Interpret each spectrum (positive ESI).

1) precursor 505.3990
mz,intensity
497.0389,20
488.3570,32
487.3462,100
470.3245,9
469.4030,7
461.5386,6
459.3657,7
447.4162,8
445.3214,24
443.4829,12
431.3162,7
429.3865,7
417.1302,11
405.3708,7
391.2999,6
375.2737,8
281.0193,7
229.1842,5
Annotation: Tentative composition C30H53N2O4+. This scan alone may not settle the call. tR 15.3 min.

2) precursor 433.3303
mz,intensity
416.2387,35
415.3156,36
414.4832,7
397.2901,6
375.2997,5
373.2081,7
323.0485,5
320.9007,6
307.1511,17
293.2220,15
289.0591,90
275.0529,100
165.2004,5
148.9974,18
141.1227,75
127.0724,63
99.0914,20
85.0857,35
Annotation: Tentative composition C27H45O4+. This scan alone may not settle the call. Some main peaks are unassigned, so the spectrum may be mixed. tR 14.9 min.

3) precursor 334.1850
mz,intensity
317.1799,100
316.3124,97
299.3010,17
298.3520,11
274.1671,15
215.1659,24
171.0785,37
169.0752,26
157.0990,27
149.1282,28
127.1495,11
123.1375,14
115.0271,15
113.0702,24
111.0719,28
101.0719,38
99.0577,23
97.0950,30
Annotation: Fragments with one fitting formula: 149.1282 C6H17N2O2+, 113.0702 C5H9N2O+. tR 15.1 min.

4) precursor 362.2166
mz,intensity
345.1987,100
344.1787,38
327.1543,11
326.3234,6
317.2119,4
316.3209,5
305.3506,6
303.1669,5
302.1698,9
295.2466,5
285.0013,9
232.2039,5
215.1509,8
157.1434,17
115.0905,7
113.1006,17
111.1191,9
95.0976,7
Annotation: The ion is C17H32NO7+. This scan alone may not settle the call. tR 14.7 min.

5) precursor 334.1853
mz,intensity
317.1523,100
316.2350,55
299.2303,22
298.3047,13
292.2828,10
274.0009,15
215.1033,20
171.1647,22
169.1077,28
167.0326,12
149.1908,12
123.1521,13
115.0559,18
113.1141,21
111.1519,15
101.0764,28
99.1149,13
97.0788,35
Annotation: Fragments with one fitting formula: 169.1077 C7H13N4O+. tR 14.9 min.

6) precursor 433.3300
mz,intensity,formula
167.0708,3,
149.0232,100,C8H5O3+
123.0798,4,
98.9838,13,
Annotation: Tentative composition C27H45O4+. tR 14.7 min.

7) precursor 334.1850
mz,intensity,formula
316.1876,29,
274.1785,20,
250.2361,17,
215.1281,80,C11H19O4+ loss of C4H9NO3
189.2361,18,
169.0856,32,C9H13O3+ loss of C6H15NO4
165.0913,21,C10H13O2+ loss of C5H15NO5
131.0700,40,C6H11O3+
125.0595,24,C7H9O2+
115.0750,55,C6H11O2+
113.0595,37,C6H9O2+
110.0639,17,
109.0645,39,C7H9O+
101.0593,64,C5H9O2+
99.0437,59,C5H7O2+
97.0643,100,C6H9O+
95.0854,18,C7H11+
90.1172,20,
Annotation: Tentative composition C15H28NO7+. The call may need more than this one scan. tR 15.0 min.

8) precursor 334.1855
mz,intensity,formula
316.2276,34,
316.1890,40,
274.1813,26,
243.0894,22,
215.1269,100,C11H19O4+ loss of C4H9NO3
169.0859,51,C9H13O3+ loss of C6H15NO4
137.0946,19,
131.0700,51,C6H11O3+
123.1164,21,C9H15+
123.0800,35,C8H11O+
118.0081,16,
115.0751,56,C6H11O2+
113.0594,53,C6H9O2+
109.0639,46,C7H9O+
101.0593,53,C5H9O2+
99.0435,79,C5H7O2+
97.0645,52,C6H9O+
Annotation: Tentative composition C15H28NO7+. The call may need more than this one scan. tR 14.7 min.

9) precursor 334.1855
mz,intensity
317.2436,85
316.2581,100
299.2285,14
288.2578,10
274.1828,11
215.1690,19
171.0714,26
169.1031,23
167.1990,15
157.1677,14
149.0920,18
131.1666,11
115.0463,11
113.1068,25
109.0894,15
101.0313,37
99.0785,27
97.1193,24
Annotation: Fragments with one fitting formula: 149.0920 C5H13N2O3+, 113.1068 C6H13N2+. tR 14.7 min.

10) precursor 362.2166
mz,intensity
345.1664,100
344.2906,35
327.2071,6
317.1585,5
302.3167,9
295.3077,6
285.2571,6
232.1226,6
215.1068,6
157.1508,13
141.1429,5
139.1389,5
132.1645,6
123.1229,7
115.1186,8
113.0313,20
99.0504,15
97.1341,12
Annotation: The ion is C17H32NO7+. This scan alone may not settle the call. tR 15.3 min.

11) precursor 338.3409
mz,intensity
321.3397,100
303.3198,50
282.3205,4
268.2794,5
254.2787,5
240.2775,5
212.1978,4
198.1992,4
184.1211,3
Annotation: Ion C22H44NO+, likely [M+H]+ of C22H43NO; structure open. Likely class: Fatty Acyls. This scan alone may not settle the call. tR 15.0 min.

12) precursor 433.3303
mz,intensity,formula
313.3004,3,
208.9556,3,
165.0909,5,C10H13O2+
149.0231,100,C8H5O3+
133.0857,4,
109.1009,4,C8H13+
99.0440,3,
98.9838,16,
Annotation: Tentative composition C27H45O4+. tR 14.9 min.

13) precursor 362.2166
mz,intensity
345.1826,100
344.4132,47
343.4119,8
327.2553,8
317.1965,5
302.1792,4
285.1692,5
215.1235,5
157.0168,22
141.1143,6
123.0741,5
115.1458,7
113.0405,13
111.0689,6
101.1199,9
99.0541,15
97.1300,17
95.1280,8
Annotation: The ion is C17H32NO7+. This scan alone may not settle the call. tR 14.9 min.

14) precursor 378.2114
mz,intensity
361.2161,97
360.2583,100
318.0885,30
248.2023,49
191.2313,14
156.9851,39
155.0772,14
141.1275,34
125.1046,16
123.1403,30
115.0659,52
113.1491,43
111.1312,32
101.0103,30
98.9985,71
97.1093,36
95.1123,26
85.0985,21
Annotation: Fragments with one fitting formula: 141.1275 C9H17O+. tR 14.8 min.

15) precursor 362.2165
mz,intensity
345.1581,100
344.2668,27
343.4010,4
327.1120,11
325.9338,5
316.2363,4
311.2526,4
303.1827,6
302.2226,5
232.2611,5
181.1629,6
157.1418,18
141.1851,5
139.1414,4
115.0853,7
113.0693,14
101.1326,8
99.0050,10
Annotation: The ion is C17H32NO7+. This scan alone may not settle the call. tR 15.1 min.

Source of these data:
Acquired on: LTQ Velos ETD
Study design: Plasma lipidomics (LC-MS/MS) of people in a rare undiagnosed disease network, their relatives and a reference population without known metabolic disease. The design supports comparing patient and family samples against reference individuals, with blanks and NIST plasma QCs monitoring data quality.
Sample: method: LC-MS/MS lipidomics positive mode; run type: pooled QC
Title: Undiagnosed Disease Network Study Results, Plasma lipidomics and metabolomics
